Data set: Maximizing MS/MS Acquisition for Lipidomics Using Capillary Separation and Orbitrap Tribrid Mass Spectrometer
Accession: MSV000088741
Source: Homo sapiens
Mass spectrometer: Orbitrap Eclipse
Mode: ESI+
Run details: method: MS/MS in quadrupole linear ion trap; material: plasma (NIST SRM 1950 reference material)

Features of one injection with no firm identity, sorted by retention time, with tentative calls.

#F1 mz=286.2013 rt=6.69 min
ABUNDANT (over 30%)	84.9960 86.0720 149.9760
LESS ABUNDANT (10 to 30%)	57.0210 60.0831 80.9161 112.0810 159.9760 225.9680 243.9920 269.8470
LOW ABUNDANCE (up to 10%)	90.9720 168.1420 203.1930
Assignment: Ion formula probably C15H28NO4+. Some main peaks are unassigned, so the spectrum may be mixed.

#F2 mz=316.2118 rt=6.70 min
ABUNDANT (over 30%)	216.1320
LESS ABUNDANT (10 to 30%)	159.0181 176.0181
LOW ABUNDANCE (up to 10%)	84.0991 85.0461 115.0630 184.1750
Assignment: Composition C16H30NO5+; not identified further. A better scan would help confirm this. Some main peaks are unassigned, so the spectrum may be mixed.

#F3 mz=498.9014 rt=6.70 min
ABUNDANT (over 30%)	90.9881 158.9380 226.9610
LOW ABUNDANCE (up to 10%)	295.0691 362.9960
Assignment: Likely inorganic or metal-containing ion.

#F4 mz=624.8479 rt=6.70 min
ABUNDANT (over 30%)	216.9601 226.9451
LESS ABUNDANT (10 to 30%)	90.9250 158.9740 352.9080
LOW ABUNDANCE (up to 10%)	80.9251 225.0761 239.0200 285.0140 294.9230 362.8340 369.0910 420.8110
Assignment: Likely inorganic or metal-containing ion.

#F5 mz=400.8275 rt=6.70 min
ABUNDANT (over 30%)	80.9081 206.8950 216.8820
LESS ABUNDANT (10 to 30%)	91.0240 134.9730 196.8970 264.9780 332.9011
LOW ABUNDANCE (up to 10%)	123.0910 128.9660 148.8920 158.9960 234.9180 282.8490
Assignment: Likely inorganic or metal-containing ion.

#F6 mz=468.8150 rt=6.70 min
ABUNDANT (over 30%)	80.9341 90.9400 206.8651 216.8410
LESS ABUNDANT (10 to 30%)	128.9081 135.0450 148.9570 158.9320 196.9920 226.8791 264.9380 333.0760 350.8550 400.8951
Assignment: Likely inorganic or metal-containing ion.

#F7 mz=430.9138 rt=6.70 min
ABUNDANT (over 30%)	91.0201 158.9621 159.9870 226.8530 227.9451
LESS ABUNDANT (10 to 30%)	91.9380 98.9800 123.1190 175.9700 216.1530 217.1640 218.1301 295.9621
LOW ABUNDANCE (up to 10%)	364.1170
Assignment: Probably not a sample metabolite as such: salt cluster ion, C6H6O12Na7+. A better scan would help confirm this.

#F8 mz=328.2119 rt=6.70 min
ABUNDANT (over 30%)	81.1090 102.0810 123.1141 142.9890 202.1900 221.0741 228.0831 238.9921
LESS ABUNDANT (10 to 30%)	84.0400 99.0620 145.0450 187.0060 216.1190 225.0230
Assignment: Ion formula probably C17H30NO5+. Some main peaks are unassigned, so the spectrum may be mixed.

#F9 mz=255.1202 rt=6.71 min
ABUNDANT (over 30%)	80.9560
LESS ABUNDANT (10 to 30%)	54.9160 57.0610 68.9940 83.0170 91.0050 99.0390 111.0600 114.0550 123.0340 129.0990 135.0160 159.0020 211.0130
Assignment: Unknown.

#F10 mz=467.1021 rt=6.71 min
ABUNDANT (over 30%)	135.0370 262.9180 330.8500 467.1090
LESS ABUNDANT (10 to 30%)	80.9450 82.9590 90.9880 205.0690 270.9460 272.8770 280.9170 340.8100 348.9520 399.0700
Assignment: Likely inorganic or metal-containing ion.

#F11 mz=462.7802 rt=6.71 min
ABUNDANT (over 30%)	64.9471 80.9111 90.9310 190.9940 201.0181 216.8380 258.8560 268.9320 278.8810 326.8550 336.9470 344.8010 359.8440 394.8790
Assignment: Likely inorganic or metal-containing ion.

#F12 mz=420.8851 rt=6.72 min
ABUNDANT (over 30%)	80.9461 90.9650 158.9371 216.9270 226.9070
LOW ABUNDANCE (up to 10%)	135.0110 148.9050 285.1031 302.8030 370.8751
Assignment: Likely inorganic or metal-containing ion.

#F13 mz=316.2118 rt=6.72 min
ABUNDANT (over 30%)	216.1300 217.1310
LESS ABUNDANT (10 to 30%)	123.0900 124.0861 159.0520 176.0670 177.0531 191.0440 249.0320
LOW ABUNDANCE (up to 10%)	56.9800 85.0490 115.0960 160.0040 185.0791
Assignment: Tentatively COC(=O)CCC(=O)OCCN1C(C)(C)CC(O)CC1(C)C or a related isomer (C16H29NO5, [M+H]+). A better scan would help confirm this.
Ranked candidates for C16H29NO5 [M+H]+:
  COC(=O)CCC(=O)OCCN1C(C)(C)CC(O)CC1(C)C, p=0.27
  C=C(CC(=O)OC)OOCCN1C(C)(C)CC(O)CC1(C)C, p=0.10
  COC(=O)CCC(=O)OCCN1C(C)(C)CCC(O)C1(C)C, p=0.04
  none of these, p=0.59

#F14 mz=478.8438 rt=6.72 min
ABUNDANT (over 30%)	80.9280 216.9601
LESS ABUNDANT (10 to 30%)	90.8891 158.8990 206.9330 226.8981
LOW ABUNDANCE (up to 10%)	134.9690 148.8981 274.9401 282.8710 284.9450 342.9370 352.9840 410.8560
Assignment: Likely inorganic or metal-containing ion.

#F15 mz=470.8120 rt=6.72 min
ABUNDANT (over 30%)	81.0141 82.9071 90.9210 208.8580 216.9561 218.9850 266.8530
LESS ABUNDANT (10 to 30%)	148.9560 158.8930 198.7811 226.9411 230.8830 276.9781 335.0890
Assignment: Likely inorganic or metal-containing ion.
